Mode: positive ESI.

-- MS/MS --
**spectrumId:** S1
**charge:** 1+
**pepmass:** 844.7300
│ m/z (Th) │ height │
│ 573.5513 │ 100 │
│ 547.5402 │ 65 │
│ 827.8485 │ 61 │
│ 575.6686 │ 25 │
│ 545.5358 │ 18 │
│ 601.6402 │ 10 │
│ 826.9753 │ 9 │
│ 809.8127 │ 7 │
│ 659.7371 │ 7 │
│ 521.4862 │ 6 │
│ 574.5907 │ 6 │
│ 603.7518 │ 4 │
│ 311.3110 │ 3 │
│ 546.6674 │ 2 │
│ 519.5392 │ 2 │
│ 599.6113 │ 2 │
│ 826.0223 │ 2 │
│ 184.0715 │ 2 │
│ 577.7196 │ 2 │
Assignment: The ion is C53H98NO6+. A better scan would help confirm this. It comes off at 4155 s.

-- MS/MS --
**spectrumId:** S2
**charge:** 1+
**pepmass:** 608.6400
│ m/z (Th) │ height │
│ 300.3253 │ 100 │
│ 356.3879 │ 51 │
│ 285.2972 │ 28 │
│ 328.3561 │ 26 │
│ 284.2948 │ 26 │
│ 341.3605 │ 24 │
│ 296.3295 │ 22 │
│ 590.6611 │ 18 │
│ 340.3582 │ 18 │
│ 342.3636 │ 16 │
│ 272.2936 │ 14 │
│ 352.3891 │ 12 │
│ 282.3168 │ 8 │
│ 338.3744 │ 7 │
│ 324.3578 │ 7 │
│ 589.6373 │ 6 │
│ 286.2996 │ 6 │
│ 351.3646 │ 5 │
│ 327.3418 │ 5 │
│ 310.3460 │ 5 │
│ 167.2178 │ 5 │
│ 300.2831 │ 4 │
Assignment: Reads as inorganic or metal-containing ion. A better scan would help confirm this. Confidence 0.62. It comes off at 4154 s.

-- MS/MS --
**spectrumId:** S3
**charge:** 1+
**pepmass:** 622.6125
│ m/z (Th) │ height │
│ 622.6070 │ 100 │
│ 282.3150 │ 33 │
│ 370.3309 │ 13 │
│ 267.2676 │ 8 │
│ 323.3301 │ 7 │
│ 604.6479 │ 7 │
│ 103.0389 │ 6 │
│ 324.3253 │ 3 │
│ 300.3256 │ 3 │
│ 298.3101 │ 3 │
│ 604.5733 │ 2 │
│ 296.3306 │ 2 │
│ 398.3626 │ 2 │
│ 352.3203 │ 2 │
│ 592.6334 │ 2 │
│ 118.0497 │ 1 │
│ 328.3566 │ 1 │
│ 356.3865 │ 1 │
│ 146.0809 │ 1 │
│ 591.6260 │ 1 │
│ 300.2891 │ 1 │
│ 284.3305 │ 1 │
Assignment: Best ion formula, uncertain: C40H80NO3+. A better scan would help confirm this. Confidence 0.72. It comes off at 4154 s.

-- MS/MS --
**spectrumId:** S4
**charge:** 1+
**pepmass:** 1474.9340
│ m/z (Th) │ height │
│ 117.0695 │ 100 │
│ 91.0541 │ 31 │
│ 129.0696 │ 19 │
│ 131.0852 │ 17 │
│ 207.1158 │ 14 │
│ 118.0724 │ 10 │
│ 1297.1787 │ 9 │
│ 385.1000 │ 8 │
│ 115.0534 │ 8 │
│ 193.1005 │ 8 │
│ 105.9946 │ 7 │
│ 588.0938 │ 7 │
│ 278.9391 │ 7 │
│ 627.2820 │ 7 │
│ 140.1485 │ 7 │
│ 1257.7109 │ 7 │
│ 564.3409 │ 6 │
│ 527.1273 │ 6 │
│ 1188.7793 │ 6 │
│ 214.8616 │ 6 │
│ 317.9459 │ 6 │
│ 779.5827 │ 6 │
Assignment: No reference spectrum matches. No formula scored well. Small ions: 131.0852 C10H11+, 129.0696 C10H9+, 117.0695 C9H9+, 115.0534 C9H7+, 91.0541 C7H7+. It comes off at 4152 s.

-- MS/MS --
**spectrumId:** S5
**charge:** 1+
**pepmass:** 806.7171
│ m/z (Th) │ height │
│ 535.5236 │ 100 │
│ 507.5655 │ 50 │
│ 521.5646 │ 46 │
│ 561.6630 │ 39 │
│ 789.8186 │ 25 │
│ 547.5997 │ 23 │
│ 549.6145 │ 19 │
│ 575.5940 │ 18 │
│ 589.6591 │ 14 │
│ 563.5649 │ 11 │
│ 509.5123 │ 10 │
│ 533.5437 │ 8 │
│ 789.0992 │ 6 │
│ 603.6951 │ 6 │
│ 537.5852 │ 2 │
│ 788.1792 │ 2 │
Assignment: The ion is C50H96NO6+. A better scan would help confirm this. It comes off at 4170 s.

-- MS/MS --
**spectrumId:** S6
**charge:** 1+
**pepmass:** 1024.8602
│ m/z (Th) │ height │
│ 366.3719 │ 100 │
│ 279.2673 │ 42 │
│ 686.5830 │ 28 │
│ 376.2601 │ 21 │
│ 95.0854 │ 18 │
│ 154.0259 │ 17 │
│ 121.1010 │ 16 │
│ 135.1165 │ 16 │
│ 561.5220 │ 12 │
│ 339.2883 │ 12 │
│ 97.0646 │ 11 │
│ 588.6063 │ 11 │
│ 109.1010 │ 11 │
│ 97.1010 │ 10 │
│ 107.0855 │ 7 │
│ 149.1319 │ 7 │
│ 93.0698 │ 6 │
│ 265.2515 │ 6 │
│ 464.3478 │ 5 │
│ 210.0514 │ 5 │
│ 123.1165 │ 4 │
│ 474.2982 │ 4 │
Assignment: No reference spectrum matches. No formula scored well. Small ions: 149.1319 C11H17+, 135.1165 C10H15+, 121.1010 C9H13+, 109.1010 C8H13+, 107.0855 C8H11+, 97.1010 C7H13+, 95.0854 C7H11+, 93.0698 C7H9+. It comes off at 4177 s.

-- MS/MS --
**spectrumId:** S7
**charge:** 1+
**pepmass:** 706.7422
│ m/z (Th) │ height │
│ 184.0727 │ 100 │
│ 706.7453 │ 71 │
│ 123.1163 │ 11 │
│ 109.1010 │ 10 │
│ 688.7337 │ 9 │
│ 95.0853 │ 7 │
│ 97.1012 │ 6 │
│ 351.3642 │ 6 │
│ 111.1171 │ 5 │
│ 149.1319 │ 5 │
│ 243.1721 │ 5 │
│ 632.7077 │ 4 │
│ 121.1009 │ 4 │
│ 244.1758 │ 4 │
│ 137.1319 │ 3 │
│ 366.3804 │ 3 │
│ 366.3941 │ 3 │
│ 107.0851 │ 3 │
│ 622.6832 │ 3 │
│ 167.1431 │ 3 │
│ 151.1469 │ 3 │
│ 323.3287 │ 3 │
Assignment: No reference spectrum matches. No formula scored well. Small ions: 123.1163 C9H15+, 111.1171 C8H15+, 109.1010 C8H13+, 97.1012 C7H13+, 95.0853 C7H11+. It comes off at 4182 s.

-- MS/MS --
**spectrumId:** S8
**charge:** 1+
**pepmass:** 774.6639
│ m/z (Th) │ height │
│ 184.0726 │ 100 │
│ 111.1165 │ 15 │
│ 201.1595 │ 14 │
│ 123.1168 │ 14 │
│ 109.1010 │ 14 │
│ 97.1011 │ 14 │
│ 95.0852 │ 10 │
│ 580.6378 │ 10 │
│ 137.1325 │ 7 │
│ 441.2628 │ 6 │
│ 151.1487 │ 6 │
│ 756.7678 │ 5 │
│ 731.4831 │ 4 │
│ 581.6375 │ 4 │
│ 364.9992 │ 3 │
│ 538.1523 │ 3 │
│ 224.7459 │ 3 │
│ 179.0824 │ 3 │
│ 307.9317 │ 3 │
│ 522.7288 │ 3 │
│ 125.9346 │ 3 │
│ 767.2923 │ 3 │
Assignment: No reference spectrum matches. No formula scored well. Small ions: 151.1487 C11H19+, 137.1325 C10H17+, 123.1168 C9H15+, 111.1165 C8H15+, 109.1010 C8H13+, 97.1011 C7H13+, 95.0852 C7H11+. It comes off at 4165 s.

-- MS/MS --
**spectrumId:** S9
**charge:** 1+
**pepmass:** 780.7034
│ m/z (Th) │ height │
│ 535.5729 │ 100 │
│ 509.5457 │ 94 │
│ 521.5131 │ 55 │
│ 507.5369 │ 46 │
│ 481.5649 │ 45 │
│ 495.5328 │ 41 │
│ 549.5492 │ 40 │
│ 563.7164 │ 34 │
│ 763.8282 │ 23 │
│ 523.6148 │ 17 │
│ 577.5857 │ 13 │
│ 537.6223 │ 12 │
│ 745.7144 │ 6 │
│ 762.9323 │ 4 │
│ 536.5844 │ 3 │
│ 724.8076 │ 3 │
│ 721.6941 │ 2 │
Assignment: The ion is C48H94NO6+. A better scan would help confirm this. It comes off at 4168 s.

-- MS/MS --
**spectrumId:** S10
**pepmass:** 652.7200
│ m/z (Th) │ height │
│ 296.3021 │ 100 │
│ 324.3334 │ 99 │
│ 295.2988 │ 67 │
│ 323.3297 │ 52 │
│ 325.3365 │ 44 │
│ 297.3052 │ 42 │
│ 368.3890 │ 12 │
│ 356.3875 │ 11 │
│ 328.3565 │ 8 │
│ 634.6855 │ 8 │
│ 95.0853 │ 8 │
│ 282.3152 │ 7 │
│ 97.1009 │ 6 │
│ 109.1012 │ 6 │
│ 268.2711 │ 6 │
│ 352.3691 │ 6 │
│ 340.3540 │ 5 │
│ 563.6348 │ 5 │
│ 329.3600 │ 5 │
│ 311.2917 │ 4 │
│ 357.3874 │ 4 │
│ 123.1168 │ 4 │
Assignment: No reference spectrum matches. No formula scored well. Small ions: 109.1012 C8H13+, 97.1009 C7H13+, 95.0853 C7H11+. It comes off at 4152 s.

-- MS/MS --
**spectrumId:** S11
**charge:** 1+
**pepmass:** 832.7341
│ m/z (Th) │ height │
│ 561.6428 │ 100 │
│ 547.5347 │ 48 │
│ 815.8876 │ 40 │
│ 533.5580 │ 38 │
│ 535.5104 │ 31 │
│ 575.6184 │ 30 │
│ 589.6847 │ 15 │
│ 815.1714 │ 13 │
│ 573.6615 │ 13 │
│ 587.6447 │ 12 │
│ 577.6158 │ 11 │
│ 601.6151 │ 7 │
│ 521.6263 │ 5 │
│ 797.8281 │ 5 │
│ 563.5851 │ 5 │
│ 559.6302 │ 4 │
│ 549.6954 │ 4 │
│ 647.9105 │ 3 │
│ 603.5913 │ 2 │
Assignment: Peaks explained: 587.6447 C42H83+, 535.5104 C35H67O3+. Best ion formula, uncertain: C52H98NO6+. It comes off at 4180 s.

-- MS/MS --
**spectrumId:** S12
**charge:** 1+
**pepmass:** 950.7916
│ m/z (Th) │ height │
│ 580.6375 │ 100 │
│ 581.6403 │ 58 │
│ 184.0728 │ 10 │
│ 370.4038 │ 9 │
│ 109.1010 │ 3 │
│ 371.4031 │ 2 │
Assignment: Best ion formula, uncertain: C57H108NO9+. A better scan would help confirm this. Confidence 0.51. It comes off at 4182 s.

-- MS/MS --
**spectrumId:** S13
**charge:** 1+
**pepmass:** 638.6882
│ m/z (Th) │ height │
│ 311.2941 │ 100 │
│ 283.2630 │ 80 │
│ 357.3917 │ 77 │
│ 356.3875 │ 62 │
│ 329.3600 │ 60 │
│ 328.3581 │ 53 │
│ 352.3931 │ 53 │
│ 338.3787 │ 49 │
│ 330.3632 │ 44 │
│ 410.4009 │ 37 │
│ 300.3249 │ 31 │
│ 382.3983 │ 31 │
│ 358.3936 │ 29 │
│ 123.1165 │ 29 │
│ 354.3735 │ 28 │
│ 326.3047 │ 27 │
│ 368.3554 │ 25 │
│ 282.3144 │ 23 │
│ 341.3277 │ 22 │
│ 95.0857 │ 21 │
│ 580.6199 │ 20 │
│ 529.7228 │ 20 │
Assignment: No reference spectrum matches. No formula scored well. Small ions: 123.1165 C9H15+, 95.0857 C7H11+. It comes off at 4176 s.

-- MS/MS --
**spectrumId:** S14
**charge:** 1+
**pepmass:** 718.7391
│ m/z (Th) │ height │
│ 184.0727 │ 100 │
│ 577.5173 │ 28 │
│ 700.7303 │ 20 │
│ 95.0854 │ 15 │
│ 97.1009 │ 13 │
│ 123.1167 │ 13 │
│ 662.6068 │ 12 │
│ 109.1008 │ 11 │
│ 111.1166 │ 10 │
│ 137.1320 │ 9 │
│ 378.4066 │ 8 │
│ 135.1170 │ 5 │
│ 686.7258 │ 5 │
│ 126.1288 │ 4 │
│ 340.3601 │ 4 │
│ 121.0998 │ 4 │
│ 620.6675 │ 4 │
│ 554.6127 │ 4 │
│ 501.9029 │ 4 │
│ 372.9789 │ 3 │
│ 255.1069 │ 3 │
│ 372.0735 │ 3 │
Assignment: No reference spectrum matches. No formula scored well. Mass differences fit H2O to 700.7303. Small ions: 137.1320 C10H17+, 135.1170 C10H15+, 123.1167 C9H15+, 111.1166 C8H15+, 109.1008 C8H13+, 97.1009 C7H13+, 95.0854 C7H11+. It comes off at 4174 s.

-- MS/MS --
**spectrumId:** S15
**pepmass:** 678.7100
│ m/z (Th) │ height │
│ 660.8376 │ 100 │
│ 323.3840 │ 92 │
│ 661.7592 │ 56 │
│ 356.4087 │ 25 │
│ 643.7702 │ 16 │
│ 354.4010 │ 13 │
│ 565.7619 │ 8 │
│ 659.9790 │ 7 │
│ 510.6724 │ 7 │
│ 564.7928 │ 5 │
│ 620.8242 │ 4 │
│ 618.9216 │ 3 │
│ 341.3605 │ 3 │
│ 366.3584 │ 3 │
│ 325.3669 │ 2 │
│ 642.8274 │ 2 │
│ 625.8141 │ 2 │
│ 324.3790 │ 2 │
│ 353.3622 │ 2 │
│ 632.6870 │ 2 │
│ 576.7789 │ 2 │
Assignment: Best ion formula, uncertain: C45H92NO2+. A better scan would help confirm this. Some main peaks are unassigned, so the spectrum may be mixed. It comes off at 4171 s.

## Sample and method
Species: Homo sapiens
MS platform: LTQ Orbitrap Velos
Material: primary human airway epithelial cells
Method: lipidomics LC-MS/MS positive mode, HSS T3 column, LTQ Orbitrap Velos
Treatment: mock infection
Time: 48 h
Data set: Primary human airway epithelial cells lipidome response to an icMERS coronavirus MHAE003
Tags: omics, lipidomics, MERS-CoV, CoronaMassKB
